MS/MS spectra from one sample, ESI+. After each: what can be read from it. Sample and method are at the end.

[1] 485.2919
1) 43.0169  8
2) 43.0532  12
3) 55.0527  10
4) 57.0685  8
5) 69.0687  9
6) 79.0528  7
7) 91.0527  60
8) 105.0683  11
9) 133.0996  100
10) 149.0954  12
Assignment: Likely CCCc1ccc(C2OC(C(O)CO)C3OC(c4ccc(CCC)cc4)OC(CCC)C3O2)cc1 or a close isomer (C29H40O6, [M+H]+). Retention time: 8.7 min.
Candidates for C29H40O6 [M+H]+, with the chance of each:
0.48 CCCc1ccc(C2OC(C(O)CO)C3OC(c4ccc(CCC)cc4)OC(CCC)C3O2)cc1
0.03 CCCCC1OC(c2ccc(CCC)cc2)OC2C(C(O)CO)OC(c3ccc(CC)cc3)OC12 (in silico)
0.49 none of these
Assigned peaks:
43.0169 C2H3O+
43.0532 C3H7+
57.0685 C4H9+
69.0687 C5H9+
79.0528 C6H7+
91.0527 C7H7+
105.0683 C8H9+
133.0996 C10H13+
149.0954 C10H13O+

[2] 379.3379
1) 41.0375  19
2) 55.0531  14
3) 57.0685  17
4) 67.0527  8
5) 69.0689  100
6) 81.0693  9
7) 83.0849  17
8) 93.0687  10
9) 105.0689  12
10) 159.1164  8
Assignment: Composition C28H43+; not identified further. Likely class: Steroids and steroid derivatives. This scan alone may not settle the call. Retention time: 8.7 min.
Candidates, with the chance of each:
0.23 Ergosterol, CC(C)C(C)C=CC(C)C1CCC2C3=CC=C4CC(O)CCC4(C)C3CCC21C as [M+H-H2O]+
0.07 CC(C)C(C)C=CC(C)C1CCC2C3C(O)C=C4CC(O)CCC4(C)C3CCC12C as [M+H-2H2O]+
0.04 CC1=C(C=CC2=CCCC3(C)C2CCC3C(C)C=CC(C)C(C)C)CC(O)CC1 as [M+H-H2O]+
0.03 ergosta-7,22-diene-3beta,6beta-diol, CC(C)C(C)C=CC(C)C1CCC2C3=CC(O)C4CC(O)CCC4(C)C3CCC21C as [M+H-2H2O]+
0.63 none of these
Assigned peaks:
41.0375 C3H5+
55.0531 C4H7+
69.0689 C5H9+
81.0693 C6H9+
83.0849 C6H11+
93.0687 C7H9+
105.0689 C8H9+
159.1164 C12H15+

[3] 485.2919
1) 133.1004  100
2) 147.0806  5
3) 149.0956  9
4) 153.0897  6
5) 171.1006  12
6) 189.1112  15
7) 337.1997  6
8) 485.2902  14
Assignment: [M+H]+ of C29H40O6, probably CCCc1ccc(C2OC(C(O)CO)C3OC(c4ccc(CCC)cc4)OC(CCC)C3O2)cc1. Likely class: Benzene and substituted derivatives. Retention time: 8.7 min.
Candidates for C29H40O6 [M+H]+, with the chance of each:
0.72 CCCc1ccc(C2OC(C(O)CO)C3OC(c4ccc(CCC)cc4)OC(CCC)C3O2)cc1
0.28 none of these
Assigned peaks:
133.1004 C10H13+
149.0956 C10H13O+
153.0897 C9H13O2+
171.1006 C9H15O3+
189.1112 C9H17O4+
337.1997 C19H29O5+
485.2902 precursor

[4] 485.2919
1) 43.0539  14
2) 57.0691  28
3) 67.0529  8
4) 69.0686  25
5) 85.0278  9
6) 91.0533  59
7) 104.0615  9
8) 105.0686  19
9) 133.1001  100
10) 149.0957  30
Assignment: Likely CCCc1ccc(C2OC(C(O)CO)C3OC(c4ccc(CCC)cc4)OC(CCC)C3O2)cc1 or a close isomer (C29H40O6, [M+H]+). Retention time: 8.7 min.
Candidates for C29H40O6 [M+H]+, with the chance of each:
0.48 CCCc1ccc(C2OC(C(O)CO)C3OC(c4ccc(CCC)cc4)OC(CCC)C3O2)cc1
0.03 CCCCC1OC(c2ccc(CCC)cc2)OC2C(C(O)CO)OC(c3ccc(CC)cc3)OC12 (in silico)
0.49 none of these
Assigned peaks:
43.0539 C3H7+
57.0691 C4H9+
67.0529 C5H7+
69.0686 C5H9+
85.0278 C4H5O2+
91.0533 C7H7+
105.0686 C8H9+
133.1001 C10H13+
149.0957 C10H13O+

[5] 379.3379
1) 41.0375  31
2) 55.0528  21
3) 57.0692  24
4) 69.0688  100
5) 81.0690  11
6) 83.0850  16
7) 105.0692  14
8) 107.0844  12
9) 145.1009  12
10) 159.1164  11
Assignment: Composition C28H43+; not identified further. Likely class: Steroids and steroid derivatives. This scan alone may not settle the call. Retention time: 8.7 min.
Candidates, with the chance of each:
0.23 Ergosterol, CC(C)C(C)C=CC(C)C1CCC2C3=CC=C4CC(O)CCC4(C)C3CCC21C as [M+H-H2O]+
0.07 CC(C)C(C)C=CC(C)C1CCC2C3C(O)C=C4CC(O)CCC4(C)C3CCC12C as [M+H-2H2O]+
0.04 CC1=C(C=CC2=CCCC3(C)C2CCC3C(C)C=CC(C)C(C)C)CC(O)CC1 as [M+H-H2O]+
0.03 ergosta-7,22-diene-3beta,6beta-diol, CC(C)C(C)C=CC(C)C1CCC2C3=CC(O)C4CC(O)CCC4(C)C3CCC21C as [M+H-2H2O]+
0.63 none of these
Assigned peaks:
41.0375 C3H5+
57.0692 C4H9+
69.0688 C5H9+
81.0690 C6H9+
83.0850 C6H11+
105.0692 C8H9+
107.0844 C8H11+
145.1009 C11H13+
159.1164 C12H15+

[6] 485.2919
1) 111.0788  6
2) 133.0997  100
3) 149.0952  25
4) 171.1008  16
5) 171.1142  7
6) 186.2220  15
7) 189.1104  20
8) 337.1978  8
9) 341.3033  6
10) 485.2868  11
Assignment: [M+H]+ of C29H40O6; best candidate, uncertain: CCCc1ccc(C2OC(C(O)CO)C3OC(c4ccc(CCC)cc4)OC(CCC)C3O2)cc1. Likely class: Benzene and substituted derivatives. Retention time: 8.8 min.
Candidates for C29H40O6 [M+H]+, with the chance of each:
0.67 CCCc1ccc(C2OC(C(O)CO)C3OC(c4ccc(CCC)cc4)OC(CCC)C3O2)cc1
0.33 none of these
Assigned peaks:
111.0788 C7H11O+
133.0997 C10H13+
149.0952 C10H13O+
171.1008 C9H15O3+
189.1104 C9H17O4+
337.1978 C19H29O5+
485.2868 precursor

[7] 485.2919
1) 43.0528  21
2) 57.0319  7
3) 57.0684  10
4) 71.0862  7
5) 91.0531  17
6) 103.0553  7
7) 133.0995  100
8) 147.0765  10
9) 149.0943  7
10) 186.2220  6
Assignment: Likely CCCc1ccc(C2OC(C(O)CO)C3OC(c4ccc(CCC)cc4)OC(CCC)C3O2)cc1 or a close isomer (C29H40O6, [M+H]+). This scan alone may not settle the call. Retention time: 8.8 min.
Candidates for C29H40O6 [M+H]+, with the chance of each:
0.43 CCCc1ccc(C2OC(C(O)CO)C3OC(c4ccc(CCC)cc4)OC(CCC)C3O2)cc1
0.03 CCCCC1OC(c2ccc(CCC)cc2)OC2C(C(O)CO)OC(c3ccc(CC)cc3)OC12 (in silico)
0.54 none of these
Assigned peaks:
91.0531 C7H7+
133.0995 C10H13+
149.0943 C10H13O+

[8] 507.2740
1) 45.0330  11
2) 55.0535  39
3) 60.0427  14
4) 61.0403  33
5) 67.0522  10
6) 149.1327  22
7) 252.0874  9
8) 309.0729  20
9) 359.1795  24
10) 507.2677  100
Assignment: Ion formula probably C29H40NaO6+. Retention time: 8.8 min.
Assigned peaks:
45.0330 C2H5O+
55.0535 C4H7+
309.0729 C16H14NaO5+
359.1795 C19H28NaO5+
507.2677 precursor

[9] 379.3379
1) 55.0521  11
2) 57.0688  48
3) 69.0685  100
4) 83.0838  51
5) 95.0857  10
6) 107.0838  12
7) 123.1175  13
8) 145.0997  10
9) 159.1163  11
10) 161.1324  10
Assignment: Composition C28H43+; not identified further. Likely class: Steroids and steroid derivatives. This scan alone may not settle the call. Retention time: 8.8 min.
Candidates, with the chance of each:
0.23 Ergosterol, CC(C)C(C)C=CC(C)C1CCC2C3=CC=C4CC(O)CCC4(C)C3CCC21C as [M+H-H2O]+
0.07 CC(C)C(C)C=CC(C)C1CCC2C3C(O)C=C4CC(O)CCC4(C)C3CCC12C as [M+H-2H2O]+
0.04 CC1=C(C=CC2=CCCC3(C)C2CCC3C(C)C=CC(C)C(C)C)CC(O)CC1 as [M+H-H2O]+
0.03 ergosta-7,22-diene-3beta,6beta-diol, CC(C)C(C)C=CC(C)C1CCC2C3=CC(O)C4CC(O)CCC4(C)C3CCC21C as [M+H-2H2O]+
0.63 none of these
Assigned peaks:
57.0688 C4H9+
69.0685 C5H9+
95.0857 C7H11+
145.0997 C11H13+
159.1163 C12H15+

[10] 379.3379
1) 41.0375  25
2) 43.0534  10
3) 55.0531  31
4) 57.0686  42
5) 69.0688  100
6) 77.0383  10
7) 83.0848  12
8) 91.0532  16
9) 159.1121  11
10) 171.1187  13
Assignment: Ion formula probably C28H43+. This scan alone may not settle the call. Retention time: 8.8 min.
Candidates, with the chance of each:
0.19 Ergosterol, CC(C)C(C)C=CC(C)C1CCC2C3=CC=C4CC(O)CCC4(C)C3CCC21C as [M+H-H2O]+
0.05 Vitamin D2, C=C1CCC(O)CC1=CC=C1CCCC2(C)C1CCC2C(C)C=CC(C)C(C)C as [M+H-H2O]+
0.03 CC(C)C(C)C=CC(C)C1CCC2C3CC=C4CC(O)CCC4(CO)C3CCC12C as [M+H-2H2O]+
0.73 none of these
Assigned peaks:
41.0375 C3H5+
43.0534 C3H7+
55.0531 C4H7+
57.0686 C4H9+
69.0688 C5H9+
77.0383 C6H5+
83.0848 C6H11+
91.0532 C7H7+

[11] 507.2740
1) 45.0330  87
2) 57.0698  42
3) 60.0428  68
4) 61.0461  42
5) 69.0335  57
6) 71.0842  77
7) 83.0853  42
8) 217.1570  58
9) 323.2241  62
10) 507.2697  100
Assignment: [M+Na]+ of C29H40O6; best candidate, uncertain: CCCc1ccc(C2OC(C(O)CO)C3OC(c4ccc(CCC)cc4)OC(CCC)C3O2)cc1. This scan alone may not settle the call. Retention time: 8.8 min.
Candidates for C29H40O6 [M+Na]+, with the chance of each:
0.67 CCCc1ccc(C2OC(C(O)CO)C3OC(c4ccc(CCC)cc4)OC(CCC)C3O2)cc1
0.33 none of these
Assigned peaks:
45.0330 C2H5O+
57.0698 C4H9+
69.0335 C4H5O+
71.0842 C5H11+
83.0853 C6H11+
217.1570 C15H21O+
507.2697 precursor

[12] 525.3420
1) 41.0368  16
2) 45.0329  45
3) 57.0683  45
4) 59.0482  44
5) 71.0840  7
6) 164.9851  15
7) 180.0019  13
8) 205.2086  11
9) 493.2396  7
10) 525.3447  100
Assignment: Small ions: 59.0482 C3H7O+, 45.0329 C2H5O+. No confident formula. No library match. Retention time: 8.9 min.

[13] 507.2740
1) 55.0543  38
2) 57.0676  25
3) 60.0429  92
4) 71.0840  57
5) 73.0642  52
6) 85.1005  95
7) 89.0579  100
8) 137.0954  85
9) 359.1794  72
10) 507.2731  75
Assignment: Small ions: 137.0954 C9H13O+, 85.1005 C6H13+, 55.0543 C4H7+. No confident formula. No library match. Retention time: 8.9 min.

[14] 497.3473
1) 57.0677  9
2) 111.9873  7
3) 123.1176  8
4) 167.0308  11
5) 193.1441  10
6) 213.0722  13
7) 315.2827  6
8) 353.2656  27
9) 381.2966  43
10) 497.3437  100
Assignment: Ion formula probably C26H50NaO7+. Retention time: 8.9 min.
Assigned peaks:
167.0308 C6H8NaO4+
213.0722 C8H14NaO5+
497.3437 precursor

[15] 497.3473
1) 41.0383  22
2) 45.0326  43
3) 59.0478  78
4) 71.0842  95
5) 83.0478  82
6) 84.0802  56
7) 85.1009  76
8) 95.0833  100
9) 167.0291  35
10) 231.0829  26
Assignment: Small ions: 85.1009 C6H13+, 84.0802 C5H10N+, 71.0842 C5H11+, 45.0326 C2H5O+, 41.0383 C3H5+. No confident formula. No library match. Retention time: 8.9 min.

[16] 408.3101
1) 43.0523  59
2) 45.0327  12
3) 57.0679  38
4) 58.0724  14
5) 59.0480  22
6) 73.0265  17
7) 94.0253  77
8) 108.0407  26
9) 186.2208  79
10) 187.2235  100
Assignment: Small ions: 59.0480 C3H7O+, 45.0327 C2H5O+. No confident formula. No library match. Retention time: 8.9 min.

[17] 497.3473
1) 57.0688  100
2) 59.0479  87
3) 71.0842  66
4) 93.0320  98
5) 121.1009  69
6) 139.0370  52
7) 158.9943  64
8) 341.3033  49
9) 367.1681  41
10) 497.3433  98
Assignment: Small ions: 121.1009 C9H13+, 59.0479 C3H7O+, 57.0688 C4H9+. No confident formula. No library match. Retention time: 8.9 min.

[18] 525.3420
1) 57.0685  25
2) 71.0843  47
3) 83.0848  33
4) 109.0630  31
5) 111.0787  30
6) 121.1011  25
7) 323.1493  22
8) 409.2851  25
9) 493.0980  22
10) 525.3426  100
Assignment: Small ions: 121.1011 C9H13+, 83.0848 C6H11+, 71.0843 C5H11+. No confident formula. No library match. Retention time: 8.9 min.

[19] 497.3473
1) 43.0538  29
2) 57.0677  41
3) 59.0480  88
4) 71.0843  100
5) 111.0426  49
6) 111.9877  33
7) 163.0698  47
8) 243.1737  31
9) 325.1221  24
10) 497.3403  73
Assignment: Small ions: 71.0843 C5H11+, 59.0480 C3H7O+, 43.0538 C3H7+. No confident formula. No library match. Retention time: 8.9 min.

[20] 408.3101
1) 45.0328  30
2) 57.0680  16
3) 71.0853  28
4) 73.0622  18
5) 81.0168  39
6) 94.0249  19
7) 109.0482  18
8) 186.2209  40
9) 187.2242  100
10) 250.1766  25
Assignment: Small ions: 109.0482 C3H9O4+, 71.0853 C5H11+, 45.0328 C2H5O+. No confident formula. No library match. Retention time: 8.9 min.

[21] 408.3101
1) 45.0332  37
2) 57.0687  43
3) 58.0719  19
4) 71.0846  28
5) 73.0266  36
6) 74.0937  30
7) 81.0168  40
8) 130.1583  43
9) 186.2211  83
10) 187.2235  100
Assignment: Small ions: 130.1583 C8H20N+, 71.0846 C5H11+, 57.0687 C4H9+, 45.0332 C2H5O+. No confident formula. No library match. Retention time: 8.9 min.

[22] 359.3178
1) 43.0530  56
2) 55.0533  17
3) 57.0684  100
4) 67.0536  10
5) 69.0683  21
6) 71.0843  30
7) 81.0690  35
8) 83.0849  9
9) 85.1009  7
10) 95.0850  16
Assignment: Ion C21H43O4+, likely [M+H]+ of C21H42O4; structure open. Likely class: Glycerolipids. Retention time: 9.0 min.
Assigned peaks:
43.0530 C3H7+
55.0533 C4H7+
67.0536 C5H7+
71.0843 C5H11+
81.0690 C6H9+
83.0849 C6H11+
85.1009 C6H13+
95.0850 C7H11+

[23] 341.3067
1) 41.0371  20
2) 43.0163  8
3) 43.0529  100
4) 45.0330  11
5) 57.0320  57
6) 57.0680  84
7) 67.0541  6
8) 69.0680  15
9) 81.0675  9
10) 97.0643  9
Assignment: Composition C21H41O3+; not identified further. This scan alone may not settle the call. Some main peaks are unassigned, so the spectrum may be mixed. Retention time: 9.0 min.

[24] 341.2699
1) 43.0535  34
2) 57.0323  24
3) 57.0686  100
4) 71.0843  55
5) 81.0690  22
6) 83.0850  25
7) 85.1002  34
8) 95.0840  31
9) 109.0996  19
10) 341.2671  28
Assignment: Composition C20H37O4+; not identified further. This scan alone may not settle the call. Retention time: 9.0 min.
Assigned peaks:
43.0535 C3H7+
57.0323 C3H5O+
57.0686 C4H9+
71.0843 C5H11+
81.0690 C6H9+
83.0850 C6H11+
85.1002 C6H13+
95.0840 C7H11+
109.0996 C8H13+
341.2671 precursor

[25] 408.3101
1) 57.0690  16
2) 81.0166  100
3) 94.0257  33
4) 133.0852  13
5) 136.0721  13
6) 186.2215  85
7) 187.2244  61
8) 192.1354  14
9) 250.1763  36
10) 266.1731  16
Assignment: Small ions: 133.0852 C6H13O3+, 57.0690 C4H9+. No confident formula. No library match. Retention time: 9.0 min.

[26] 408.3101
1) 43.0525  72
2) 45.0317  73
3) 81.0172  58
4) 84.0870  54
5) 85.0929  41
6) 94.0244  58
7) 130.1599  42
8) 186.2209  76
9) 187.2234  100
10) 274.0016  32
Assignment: No confident formula. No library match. Retention time: 9.0 min.

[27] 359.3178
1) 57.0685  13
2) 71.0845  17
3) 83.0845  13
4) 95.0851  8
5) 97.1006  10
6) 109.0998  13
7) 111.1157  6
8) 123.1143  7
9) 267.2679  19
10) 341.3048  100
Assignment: Probably MG 18:0, C21H42O4, as [M+H]+. Retention time: 9.0 min.

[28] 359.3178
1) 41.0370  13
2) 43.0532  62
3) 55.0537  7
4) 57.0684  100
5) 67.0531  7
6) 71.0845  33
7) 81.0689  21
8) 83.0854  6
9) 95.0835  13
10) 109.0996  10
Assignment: Ion C21H43O4+, likely [M+H]+ of C21H42O4; structure open. Likely class: Glycerolipids. Retention time: 9.0 min.
Assigned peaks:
43.0532 C3H7+
55.0537 C4H7+
67.0531 C5H7+
71.0845 C5H11+
81.0689 C6H9+
83.0854 C6H11+
109.0996 C8H13+

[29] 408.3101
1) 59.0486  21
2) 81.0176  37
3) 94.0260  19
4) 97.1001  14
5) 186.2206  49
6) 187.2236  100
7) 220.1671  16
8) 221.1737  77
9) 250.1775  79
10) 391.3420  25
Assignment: Small ions: 97.1001 C7H13+, 59.0486 C3H7O+. No confident formula. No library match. Retention time: 9.1 min.

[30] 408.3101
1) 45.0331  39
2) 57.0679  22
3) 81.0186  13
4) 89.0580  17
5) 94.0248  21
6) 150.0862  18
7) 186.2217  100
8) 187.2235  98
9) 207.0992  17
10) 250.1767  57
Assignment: Small ions: 45.0331 C2H5O+. No confident formula. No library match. Retention time: 9.1 min.

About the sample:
Organism: Aspergillus parvulus
Mass spectrometer: 6545 Q-TOF LC/MS
Study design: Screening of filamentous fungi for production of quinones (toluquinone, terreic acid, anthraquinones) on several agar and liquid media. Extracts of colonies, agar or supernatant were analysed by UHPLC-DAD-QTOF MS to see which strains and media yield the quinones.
Setting: agar plate screening
Strain: IBT 22039
Medium: malt extract autolysate agar
Dataset: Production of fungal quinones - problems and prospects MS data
